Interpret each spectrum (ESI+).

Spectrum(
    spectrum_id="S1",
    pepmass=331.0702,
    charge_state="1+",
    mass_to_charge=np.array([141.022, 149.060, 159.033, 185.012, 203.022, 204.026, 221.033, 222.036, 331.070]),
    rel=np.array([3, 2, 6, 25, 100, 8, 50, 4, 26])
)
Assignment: Mass differences fit C6H10O4 to 185.012. Candidate ion formulas, none certain: C11H15N4O6S+ (90% of fragment height). Top candidate: [M+H]+ of C11H14N4O6S. If C11H15N4O6S+: fragments: 185.012 C4H9O6S+, 159.033 C4H7N4OS+. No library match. Eluted at 0.9 min.

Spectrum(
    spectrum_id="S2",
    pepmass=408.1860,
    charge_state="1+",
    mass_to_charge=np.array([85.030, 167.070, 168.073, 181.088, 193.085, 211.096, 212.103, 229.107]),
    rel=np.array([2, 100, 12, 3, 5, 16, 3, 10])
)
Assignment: [M+NH4]+ of C17H26O10; a weak lead is COc1cc(CC(O)CO)cc(OC)c1OC1OC(CO)C(O)C(O)C1O or something close to it. (p = 0.53). Eluted at 0.9 min.
Annotated peaks: 229.107 C11H17O5+ (loss of C6H13NO5); 211.096 C11H15O4+ (loss of C6H15NO6); 193.085 C11H13O3+; 167.070 C9H11O3+
Candidates for C17H26O10 [M+NH4]+, with the chance of each: COc1cc(CC(O)CO)cc(OC)c1OC1OC(CO)C(O)C(O)C1O 53%; Todatriol glucoside, COc1cc(CC(O)COC2OC(CO)C(O)C(O)C2O)cc(O)c1OC 10%; COc1cc(CC(O)COC2OC(CO)C(O)C(O)C2O)cc(OC)c1O 6%; none of these 31%

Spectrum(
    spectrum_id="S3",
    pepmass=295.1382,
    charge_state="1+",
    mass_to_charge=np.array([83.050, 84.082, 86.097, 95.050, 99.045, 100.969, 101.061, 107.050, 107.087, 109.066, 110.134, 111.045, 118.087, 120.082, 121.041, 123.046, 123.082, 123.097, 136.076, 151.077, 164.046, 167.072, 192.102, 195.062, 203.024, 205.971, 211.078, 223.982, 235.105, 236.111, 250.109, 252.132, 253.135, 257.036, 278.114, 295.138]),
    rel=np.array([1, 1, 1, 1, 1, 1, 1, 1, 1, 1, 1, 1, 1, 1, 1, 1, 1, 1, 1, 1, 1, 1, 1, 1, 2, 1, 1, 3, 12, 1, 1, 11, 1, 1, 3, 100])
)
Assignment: Best ion formula, uncertain: C12H23O8+. This ion alone may not settle the call. Eluted at 1.0 min.

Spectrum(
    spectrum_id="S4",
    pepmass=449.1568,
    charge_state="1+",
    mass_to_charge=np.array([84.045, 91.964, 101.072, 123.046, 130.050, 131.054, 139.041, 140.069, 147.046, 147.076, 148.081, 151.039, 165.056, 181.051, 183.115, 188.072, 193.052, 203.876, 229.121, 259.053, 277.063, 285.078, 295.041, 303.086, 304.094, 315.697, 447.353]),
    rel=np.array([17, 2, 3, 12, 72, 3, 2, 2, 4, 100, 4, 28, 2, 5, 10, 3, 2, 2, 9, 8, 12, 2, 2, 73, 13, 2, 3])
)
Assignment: Likely formula C21H24N2O9 ([M+H]+, ion C21H25N2O9+). (p = 0.87). Eluted at 1.0 min.
Annotated peaks: 304.094 C16H16O6+•; 303.086 C16H15O6+ (loss of C5H10N2O3); 181.051 C9H9O4+; 151.039 C8H7O3+; 147.076 C5H11N2O3+; 130.050 C5H8NO3+; 84.045 C4H6NO+
Candidates for C21H24N2O9 [M+H]+, with the chance of each: NC(=O)CCC(NCc1c(O)cc(O)c2c1OC(c1ccc(O)c(O)c1)C(O)C2)C(=O)O (in silico) 15%; none of these 85%

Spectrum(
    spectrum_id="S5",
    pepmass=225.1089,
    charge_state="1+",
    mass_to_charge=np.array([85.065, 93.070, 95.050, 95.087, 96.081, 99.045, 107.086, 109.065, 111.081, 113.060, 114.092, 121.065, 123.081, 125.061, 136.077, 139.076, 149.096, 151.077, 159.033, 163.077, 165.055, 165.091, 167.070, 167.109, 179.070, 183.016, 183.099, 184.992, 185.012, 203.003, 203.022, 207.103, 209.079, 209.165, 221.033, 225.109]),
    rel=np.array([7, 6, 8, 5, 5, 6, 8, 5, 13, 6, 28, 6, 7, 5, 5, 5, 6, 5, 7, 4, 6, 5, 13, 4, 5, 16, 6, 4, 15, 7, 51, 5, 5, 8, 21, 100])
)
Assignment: Likely formula C10H18O4 ([M+Na]+, ion C10H18NaO4+). Eluted at 1.0 min.

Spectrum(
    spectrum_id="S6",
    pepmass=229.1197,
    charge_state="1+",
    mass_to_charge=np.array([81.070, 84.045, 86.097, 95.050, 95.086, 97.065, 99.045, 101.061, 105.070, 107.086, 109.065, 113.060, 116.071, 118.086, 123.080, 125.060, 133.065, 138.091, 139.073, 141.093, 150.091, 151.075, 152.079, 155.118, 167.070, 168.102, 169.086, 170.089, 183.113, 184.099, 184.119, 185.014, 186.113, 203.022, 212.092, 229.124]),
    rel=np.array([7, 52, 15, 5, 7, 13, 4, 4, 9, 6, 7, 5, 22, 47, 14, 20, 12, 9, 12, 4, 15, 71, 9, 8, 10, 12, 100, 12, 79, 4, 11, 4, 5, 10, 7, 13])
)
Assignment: Fragments with one fitting formula: 125.060 C7H9O2+, 123.080 C8H11O+, 118.086 C5H12NO2+, 116.071 C5H10NO2+, 113.060 C6H9O2+, 109.065 C7H9O+, 107.086 C8H11+, 105.070 C8H9+, 97.065 C6H9O+, 95.086 C7H11+, 95.050 C6H7O+, 86.097 C5H12N+, 84.045 C4H6NO+, 81.070 C6H9+. Commonly read as 84.045 (glutamate or glutamine fragment), though other structures fit. No formula scored well. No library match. Eluted at 1.0 min.

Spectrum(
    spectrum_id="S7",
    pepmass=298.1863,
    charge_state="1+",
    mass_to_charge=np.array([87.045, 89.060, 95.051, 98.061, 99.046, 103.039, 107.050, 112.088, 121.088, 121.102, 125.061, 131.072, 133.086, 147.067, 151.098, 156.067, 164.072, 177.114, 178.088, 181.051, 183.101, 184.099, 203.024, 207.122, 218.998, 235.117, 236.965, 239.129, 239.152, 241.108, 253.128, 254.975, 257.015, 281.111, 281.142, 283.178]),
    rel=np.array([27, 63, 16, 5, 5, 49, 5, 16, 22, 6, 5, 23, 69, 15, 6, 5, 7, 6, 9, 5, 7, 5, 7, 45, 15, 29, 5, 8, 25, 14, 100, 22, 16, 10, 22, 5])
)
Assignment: Likely formula C12H24O7 ([M+NH4]+, ion C12H28NO7+). A better scan would help confirm this. (p = 0.88). Eluted at 0.9 min.
Annotated peaks: 253.128 C10H21O7+ (loss of C2H7N); 183.101 C10H15O3+ (loss of C2H13NO4); 125.061 C7H9O2+ (loss of C5H19NO5); 121.102 C9H13+ (loss of C3H15NO7); 107.050 C7H7O+ (loss of C5H21NO6); 103.039 C4H7O3+ (loss of C8H21NO4); 89.060 C4H9O2+

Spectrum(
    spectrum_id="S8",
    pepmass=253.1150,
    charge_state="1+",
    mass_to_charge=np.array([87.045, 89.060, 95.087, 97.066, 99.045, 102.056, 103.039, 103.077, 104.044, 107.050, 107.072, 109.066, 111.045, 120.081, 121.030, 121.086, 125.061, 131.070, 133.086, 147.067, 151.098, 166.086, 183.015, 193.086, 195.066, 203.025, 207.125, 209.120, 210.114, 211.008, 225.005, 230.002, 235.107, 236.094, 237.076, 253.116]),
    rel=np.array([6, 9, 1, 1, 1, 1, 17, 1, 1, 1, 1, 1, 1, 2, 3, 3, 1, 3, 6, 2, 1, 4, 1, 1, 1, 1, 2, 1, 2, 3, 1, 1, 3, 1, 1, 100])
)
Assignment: Fragments with one fitting formula: 131.070 C6H11O3+, 121.086 C5H13O3+, 103.039 C4H7O3+, 89.060 C4H9O2+, 87.045 C4H7O2+. Commonly read as 89.060 (polyethylene glycol unit), though other structures fit. No formula scored well. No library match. Eluted at 0.9 min.

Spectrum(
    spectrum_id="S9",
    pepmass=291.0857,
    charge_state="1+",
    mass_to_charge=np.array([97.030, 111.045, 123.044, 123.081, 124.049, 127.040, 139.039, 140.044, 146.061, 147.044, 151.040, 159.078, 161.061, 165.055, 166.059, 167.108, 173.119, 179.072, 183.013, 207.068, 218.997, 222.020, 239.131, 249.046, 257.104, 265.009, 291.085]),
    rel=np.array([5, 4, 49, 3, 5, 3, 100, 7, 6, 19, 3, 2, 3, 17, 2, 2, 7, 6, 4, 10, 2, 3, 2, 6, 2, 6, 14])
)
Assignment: [M+H]+ of C15H14O6; a weak lead is epicatechin, Oc1cc(O)c2c(c1)OC(c1ccc(O)c(O)c1)C(O)C2 or something close to it. A better scan would help confirm this. (p = 0.52). Eluted at 1.0 min.
Annotated peaks: 291.085 C15H15O6+ precursor; 165.055 C9H9O3+ (loss of C6H6O3); 147.044 C9H7O2+ (loss of C6H8O4); 139.039 C7H7O3+ (loss of C8H8O3); 123.044 C7H7O2+ (loss of C8H8O4); 97.030 C5H5O2+ (loss of C10H10O4)
Candidates for C15H14O6 [M+H]+, with the chance of each: epicatechin, Oc1cc(O)c2c(c1)OC(c1ccc(O)c(O)c1)C(O)C2 32%; 2-(2,3-dihydroxyphenyl)-3,4-dihydro-2H-chromene-3,5,7-triol, Oc1cc(O)c2c(c1)OC(c1cccc(O)c1O)C(O)C2 6%; none of these 62%

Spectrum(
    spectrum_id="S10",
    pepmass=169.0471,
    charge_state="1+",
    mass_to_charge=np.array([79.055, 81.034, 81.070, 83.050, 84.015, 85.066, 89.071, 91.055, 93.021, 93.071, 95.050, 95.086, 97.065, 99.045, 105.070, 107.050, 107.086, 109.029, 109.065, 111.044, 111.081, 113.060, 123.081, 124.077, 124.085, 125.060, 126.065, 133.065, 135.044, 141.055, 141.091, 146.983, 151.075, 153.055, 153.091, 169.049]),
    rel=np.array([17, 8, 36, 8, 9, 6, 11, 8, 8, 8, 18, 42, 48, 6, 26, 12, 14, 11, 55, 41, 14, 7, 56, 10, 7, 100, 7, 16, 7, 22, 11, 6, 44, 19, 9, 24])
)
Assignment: Likely formula C6H10O4 ([M+Na]+, ion C6H10NaO4+). Eluted at 1.0 min.

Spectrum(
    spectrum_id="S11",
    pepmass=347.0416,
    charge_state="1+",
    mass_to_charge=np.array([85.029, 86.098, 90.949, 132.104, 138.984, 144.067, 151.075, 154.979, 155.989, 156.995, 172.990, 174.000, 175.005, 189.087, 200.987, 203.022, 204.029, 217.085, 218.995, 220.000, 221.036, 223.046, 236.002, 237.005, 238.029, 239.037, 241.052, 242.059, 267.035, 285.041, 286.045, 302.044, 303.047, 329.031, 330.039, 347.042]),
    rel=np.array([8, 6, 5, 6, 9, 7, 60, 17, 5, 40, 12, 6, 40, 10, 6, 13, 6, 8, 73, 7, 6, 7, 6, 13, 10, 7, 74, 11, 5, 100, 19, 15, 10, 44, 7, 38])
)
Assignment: Mass differences fit H2O to 329.031. Fragments with one fitting formula: 85.029 C4H5O2+. Candidate ion formulas, none certain: C12H10F3N4O3S+ (87% of fragment height). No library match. Eluted at 1.0 min.

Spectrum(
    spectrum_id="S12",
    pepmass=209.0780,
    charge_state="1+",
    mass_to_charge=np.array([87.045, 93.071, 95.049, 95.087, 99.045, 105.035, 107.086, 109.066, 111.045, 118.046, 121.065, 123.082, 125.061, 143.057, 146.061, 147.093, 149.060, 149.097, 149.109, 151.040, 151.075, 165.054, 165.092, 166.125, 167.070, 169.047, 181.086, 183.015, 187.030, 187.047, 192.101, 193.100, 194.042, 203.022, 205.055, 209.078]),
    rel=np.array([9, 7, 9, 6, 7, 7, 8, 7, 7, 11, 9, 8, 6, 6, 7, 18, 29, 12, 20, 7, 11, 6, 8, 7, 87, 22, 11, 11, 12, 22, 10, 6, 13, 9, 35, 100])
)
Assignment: Fragments with one fitting formula: 107.086 C8H11+, 95.049 C6H7O+, 87.045 C4H7O2+. No formula scored well. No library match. Eluted at 0.9 min.

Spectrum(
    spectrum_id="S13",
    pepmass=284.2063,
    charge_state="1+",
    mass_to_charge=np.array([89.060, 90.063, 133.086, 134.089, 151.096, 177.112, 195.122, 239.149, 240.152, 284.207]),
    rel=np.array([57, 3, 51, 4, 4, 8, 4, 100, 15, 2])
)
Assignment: Tentatively 3,6,9,12,15-Pentaoxaheptadecan-1-ol, CCOCCOCCOCCOCCOCCO (C12H26O6, [M+NH4]+). Likely class: Organooxygen compounds. (p = 0.55). Eluted at 0.9 min.
Annotated peaks: 284.207 C12H30NO6+ precursor; 239.149 C10H23O6+ (loss of C2H7N); 151.096 C6H15O4+ (loss of C6H15NO2); 89.060 C4H9O2+ (loss of C8H21NO4)
Candidates for C12H26O6 [M+NH4]+, with the chance of each: 3,6,9,12,15-Pentaoxaheptadecan-1-ol, CCOCCOCCOCCOCCOCCO 55%; none of these 45%

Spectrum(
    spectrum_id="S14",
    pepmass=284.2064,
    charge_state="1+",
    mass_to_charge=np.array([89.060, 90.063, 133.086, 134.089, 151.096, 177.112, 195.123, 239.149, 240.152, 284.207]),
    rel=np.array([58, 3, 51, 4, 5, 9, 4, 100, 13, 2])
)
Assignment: Tentatively 3,6,9,12,15-Pentaoxaheptadecan-1-ol, CCOCCOCCOCCOCCOCCO (C12H26O6, [M+NH4]+). (p = 0.55). Eluted at 1.0 min.
Annotated peaks: 284.207 C12H30NO6+ precursor; 239.149 C10H23O6+ (loss of C2H7N); 151.096 C6H15O4+ (loss of C6H15NO2); 89.060 C4H9O2+ (loss of C8H21NO4)
Candidates for C12H26O6 [M+NH4]+, with the chance of each: 3,6,9,12,15-Pentaoxaheptadecan-1-ol, CCOCCOCCOCCOCCOCCO 55%; none of these 45%

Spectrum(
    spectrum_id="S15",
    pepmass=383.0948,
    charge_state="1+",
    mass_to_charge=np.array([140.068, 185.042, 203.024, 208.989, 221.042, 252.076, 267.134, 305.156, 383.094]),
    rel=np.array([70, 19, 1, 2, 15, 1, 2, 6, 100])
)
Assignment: Composition C15H20NaO10+; not identified further. Eluted at 0.9 min.

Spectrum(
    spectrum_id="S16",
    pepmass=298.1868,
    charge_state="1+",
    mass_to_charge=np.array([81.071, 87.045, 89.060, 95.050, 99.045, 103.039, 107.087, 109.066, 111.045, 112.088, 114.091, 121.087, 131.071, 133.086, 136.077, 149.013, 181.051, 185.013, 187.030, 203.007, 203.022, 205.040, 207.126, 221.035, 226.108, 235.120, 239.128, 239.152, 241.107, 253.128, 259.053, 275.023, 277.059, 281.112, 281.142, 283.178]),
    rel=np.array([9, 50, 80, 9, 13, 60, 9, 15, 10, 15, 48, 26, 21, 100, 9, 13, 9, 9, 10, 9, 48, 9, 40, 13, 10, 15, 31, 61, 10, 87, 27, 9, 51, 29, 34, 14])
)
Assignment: Best ion formula, uncertain: C12H28NO7+. A better scan would help confirm this. (p = 0.84). Eluted at 1.0 min.
Annotated peaks: 253.128 C10H21O7+ (loss of C2H7N); 207.126 C12H17NO2+•; 131.071 C6H11O3+ (loss of C6H17NO4); 109.066 C7H9O+ (loss of C5H19NO6); 107.087 C8H11+ (loss of C4H17NO7); 103.039 C4H7O3+ (loss of C8H21NO4); 99.045 C5H7O2+ (loss of C7H21NO5); 95.050 C6H7O+; 89.060 C4H9O2+; 87.045 C4H7O2+; 81.071 C6H9+

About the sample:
Listed for the study as a whole: Homo sapiens, environmental samples
MS platform: Orbitrap (Q-Exactive)
Study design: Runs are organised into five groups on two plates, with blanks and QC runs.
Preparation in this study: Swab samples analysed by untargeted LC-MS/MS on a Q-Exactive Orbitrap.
Sample metadata: material: swab
MassIVE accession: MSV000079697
